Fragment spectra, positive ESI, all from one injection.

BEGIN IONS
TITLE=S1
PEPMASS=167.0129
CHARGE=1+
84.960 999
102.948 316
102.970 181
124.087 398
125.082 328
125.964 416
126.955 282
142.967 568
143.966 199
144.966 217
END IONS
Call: Reads as inorganic or metal-containing ion. Retention time: 8.2 min.

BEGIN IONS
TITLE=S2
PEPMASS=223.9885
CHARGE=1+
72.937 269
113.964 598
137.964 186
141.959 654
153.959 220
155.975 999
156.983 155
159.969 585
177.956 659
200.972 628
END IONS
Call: Reads as inorganic or metal-containing ion. Retention time: 8.2 min.

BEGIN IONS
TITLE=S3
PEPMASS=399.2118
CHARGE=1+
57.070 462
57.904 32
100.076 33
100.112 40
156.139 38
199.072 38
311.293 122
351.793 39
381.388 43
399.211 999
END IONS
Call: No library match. No formula scored well. Retention time: 8.1 min.

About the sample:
Acquired on: Q Exactive
Sample: method: C18 reversed-phase UHPLC, Q Exactive, LC-MS/MS; run type: blank
Data set: ONR - Primary - Standards
Tags: metabolomics, ONR, SEED, Standards
Repository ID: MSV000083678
